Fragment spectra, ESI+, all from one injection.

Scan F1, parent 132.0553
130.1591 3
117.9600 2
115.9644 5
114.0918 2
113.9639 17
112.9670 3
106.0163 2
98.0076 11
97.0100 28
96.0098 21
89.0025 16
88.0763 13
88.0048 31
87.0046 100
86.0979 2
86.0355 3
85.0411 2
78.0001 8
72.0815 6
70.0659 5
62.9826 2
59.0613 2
Composition C7H6N3+; not identified further. A better scan would help confirm this. Some main peaks are unassigned, so the spectrum may be mixed. Observed at 28 s.

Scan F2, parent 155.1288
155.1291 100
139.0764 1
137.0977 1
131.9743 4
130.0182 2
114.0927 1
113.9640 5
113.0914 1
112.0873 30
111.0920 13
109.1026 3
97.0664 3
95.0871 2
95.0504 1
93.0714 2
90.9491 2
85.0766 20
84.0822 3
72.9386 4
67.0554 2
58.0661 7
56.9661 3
Tentative composition C7H15N4+. This spectrum alone may not be enough to confirm it. Estimated probability 0.75. Observed at 46 s.
Structure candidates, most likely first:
  1,3,6,8-tetrazatricyclo[4.3.1.13,8]undecane, C1CN2CN3CN1CN(C2)C3 as [M+H]+: 28%
  2-methyl-1,3,5,7-tetrazatricyclo[3.3.1.13,7]decane, CC1N2CN3CN(C2)CN1C3 as [M+H]+: 6%
  1-methyl-3,5,7-triaza-1-azoniatricyclo[3.3.1.13,7]decane, C[N+]12CN3CN(CN(C3)C1)C2 as [M]+: 4%
  other: 62%
Annotated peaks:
  58.0661 C3H8N+ (loss of C4H7N3)
  67.0554 C5H7+ (loss of C2H8N4)
  84.0822 C5H10N+ (loss of C2H5N3)
  85.0766 C4H9N2+ (loss of C3H6N2)
  111.0920 C6H11N2+ (loss of CH4N2)
  112.0873 C5H10N3+ (loss of C2H5N)
  155.1291 precursor

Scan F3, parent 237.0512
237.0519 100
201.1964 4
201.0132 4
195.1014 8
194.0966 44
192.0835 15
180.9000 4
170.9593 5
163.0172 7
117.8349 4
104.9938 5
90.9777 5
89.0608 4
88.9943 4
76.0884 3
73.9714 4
By mass alone: 89.0608 C4H9O2+, 76.0884 C2H10N3+. Observed at 50 s.

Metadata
Species named by the depositors: Law enforcement seizures, Powder
Extract: methanol
Material: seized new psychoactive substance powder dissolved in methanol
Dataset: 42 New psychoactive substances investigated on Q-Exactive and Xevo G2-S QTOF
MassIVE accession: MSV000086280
